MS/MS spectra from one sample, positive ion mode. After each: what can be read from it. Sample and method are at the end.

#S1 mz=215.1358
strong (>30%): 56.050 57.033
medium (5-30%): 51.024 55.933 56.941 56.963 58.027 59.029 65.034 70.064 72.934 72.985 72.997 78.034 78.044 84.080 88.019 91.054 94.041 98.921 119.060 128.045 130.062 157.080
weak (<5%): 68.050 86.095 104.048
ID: Low-mass fragments fit 84.080 C5H10N+, 70.064 C4H8N+, 58.027 C2H4NO+. Often a marker: 84.080 (lysine or pipecolate immonium), 70.064 (proline immonium); isomers are possible. It comes off at 52 s.

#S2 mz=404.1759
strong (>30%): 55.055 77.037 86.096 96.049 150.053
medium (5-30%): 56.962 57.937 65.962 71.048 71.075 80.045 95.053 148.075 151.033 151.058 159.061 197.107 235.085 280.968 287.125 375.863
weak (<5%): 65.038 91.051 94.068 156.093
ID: Low-mass fragments fit 86.096 C5H12N+, 55.055 C4H7+. Often a marker: 86.096 (leucine or isoleucine immonium); isomers are possible. It comes off at 77 s.

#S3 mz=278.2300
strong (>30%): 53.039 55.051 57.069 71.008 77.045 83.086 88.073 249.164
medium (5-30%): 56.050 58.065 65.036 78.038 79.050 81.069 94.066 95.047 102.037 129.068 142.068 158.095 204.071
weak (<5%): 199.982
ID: Low-mass fragments fit 58.065 C3H8N+, 57.069 C4H9+, 56.050 C3H6N+, 53.039 C4H5+. It comes off at 89 s.

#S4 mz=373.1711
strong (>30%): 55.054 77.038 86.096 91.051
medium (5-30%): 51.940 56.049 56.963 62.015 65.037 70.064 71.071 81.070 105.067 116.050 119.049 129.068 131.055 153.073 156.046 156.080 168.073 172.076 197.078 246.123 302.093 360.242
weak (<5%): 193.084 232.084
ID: Low-mass fragments fit 86.096 C5H12N+, 70.064 C4H8N+, 56.049 C3H6N+, 55.054 C4H7+. Often a marker: 86.096 (leucine or isoleucine immonium); isomers are possible. It comes off at 94 s.

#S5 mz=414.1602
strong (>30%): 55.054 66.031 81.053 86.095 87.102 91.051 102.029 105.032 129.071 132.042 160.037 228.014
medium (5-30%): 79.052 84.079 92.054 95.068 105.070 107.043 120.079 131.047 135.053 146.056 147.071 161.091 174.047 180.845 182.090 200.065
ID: Low-mass fragments fit 105.070 C8H9+, 86.095 C5H12N+, 84.079 C5H10N+, 55.054 C4H7+. Often a marker: 86.095 (leucine or isoleucine immonium), 84.079 (lysine or pipecolate immonium); isomers are possible. It comes off at 99 s.

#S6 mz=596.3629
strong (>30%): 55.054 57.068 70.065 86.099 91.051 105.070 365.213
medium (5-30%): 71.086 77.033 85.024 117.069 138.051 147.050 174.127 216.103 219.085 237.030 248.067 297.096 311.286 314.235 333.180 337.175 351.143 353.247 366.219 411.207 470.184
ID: Low-mass fragments fit 105.070 C8H9+, 71.086 C5H11+, 70.065 C4H8N+, 55.054 C4H7+. Often a marker: 70.065 (proline immonium); isomers are possible. It comes off at 183 s.

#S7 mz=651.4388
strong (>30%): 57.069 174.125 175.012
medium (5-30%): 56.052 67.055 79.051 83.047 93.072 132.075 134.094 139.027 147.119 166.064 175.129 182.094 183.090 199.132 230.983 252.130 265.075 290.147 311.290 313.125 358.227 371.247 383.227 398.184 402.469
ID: Low-mass fragments fit 67.055 C5H7+, 57.069 C4H9+. It comes off at 183 s.

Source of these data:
Species: Antarctic bacteria
Mass spectrometer: Agilent QTOF
Medium: ISP4
Data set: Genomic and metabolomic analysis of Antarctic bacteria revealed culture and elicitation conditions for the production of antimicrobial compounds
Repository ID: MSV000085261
